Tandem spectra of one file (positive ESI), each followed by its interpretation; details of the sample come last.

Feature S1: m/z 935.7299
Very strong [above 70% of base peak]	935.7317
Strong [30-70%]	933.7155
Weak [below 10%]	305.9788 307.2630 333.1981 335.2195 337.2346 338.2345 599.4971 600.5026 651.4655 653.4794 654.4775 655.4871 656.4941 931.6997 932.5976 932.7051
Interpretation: Ion formula C57H100NaO8+; adduct and structure open. Another ion of the same compound would help confirm this. Retention 608 s.

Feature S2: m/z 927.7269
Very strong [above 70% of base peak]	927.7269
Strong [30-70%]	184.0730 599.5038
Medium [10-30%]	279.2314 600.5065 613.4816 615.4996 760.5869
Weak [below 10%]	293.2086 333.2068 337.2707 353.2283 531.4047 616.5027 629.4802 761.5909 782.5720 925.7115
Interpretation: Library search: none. No confident formula. Retention 619 s.

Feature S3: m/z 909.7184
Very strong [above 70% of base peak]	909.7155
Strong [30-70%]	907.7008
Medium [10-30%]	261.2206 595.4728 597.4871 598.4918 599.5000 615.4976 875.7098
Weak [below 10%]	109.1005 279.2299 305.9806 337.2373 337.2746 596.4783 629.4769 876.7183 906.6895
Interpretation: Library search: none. No confident formula. Fragments with one fitting formula: 109.1005 C8H13+. Retention 628 s.

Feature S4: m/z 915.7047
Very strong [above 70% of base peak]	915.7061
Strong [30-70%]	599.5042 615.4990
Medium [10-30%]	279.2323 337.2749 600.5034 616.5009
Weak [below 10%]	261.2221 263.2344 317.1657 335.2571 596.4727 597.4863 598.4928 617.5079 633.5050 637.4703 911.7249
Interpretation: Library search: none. No confident formula. Retention 633 s.

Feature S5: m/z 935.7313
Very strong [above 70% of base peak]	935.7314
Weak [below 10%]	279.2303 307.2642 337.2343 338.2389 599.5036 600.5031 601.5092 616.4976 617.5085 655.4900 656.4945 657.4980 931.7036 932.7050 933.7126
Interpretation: Tentative composition C57H100NaO8+. Retention 637 s.
Peak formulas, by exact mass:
- 935.7314 = precursor
- 617.5085 = C37H70NaO5+
- 337.2343 = C18H34NaO4+
- 307.2642 = C20H35O2+

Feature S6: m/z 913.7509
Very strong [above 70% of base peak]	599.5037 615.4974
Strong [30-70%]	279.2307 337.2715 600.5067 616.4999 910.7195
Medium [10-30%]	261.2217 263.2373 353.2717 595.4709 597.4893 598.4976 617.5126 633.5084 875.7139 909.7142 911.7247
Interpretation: Likely formula C57H100O8 ([M+H]+, ion C57H101O8+). Retention 639 s.
Peak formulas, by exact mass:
- 633.5084 = C39H69O6+
- 617.5126 = C39H69O5+
- 615.4974 = C39H67O5+
- 599.5037 = C39H67O4+
- 598.4976 = C39H66O4+•
- 597.4893 = C39H65O4+
- 595.4709 = C39H63O4+
- 279.2307 = C18H31O2+
- 263.2373 = C18H31O+
- 261.2217 = C18H29O+

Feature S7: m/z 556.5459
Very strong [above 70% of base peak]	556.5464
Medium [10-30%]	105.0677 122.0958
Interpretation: Ion formula C38H70NO+; adduct and structure open. Class: Fatty Acyls. Retention 656 s.
Peak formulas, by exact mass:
- 556.5464 = precursor
- 122.0958 = C8H12N+

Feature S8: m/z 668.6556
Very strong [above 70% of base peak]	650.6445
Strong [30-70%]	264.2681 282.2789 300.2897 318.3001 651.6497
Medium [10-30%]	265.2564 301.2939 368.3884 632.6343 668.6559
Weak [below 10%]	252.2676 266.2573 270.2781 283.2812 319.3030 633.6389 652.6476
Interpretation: Probably Cer 42:0;O3, C42H85NO4, as [M+H]+. Retention 667 s.
Peak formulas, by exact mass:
- 668.6559 = precursor
- 650.6445 = C42H84NO3+
- 632.6343 = C42H82NO2+
- 368.3884 = C24H50NO+
- 318.3001 = C18H40NO3+
- 300.2897 = C18H38NO2+
- 282.2789 = C18H36NO+
- 270.2781 = C17H36NO+
- 264.2681 = C18H34N+
- 252.2676 = C17H34N+

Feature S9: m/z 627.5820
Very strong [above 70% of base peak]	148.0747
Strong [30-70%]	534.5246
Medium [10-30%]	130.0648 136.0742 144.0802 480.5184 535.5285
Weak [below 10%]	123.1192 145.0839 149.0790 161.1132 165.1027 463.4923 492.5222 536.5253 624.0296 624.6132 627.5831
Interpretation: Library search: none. No confident formula. Fragments with one fitting formula: 144.0802 C10H10N+, 130.0648 C9H8N+. Commonly read as 130.0648 (indole methylene), though other structures fit. Retention 691 s.

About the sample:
Mass spectrometer: maXis
Run details: run type: blank; method: no injection blank
Dataset: GFOP - Food - Plate15 grain
Tags: Global FoodOmics, GFOP, food, grain, metabolome, microbiome
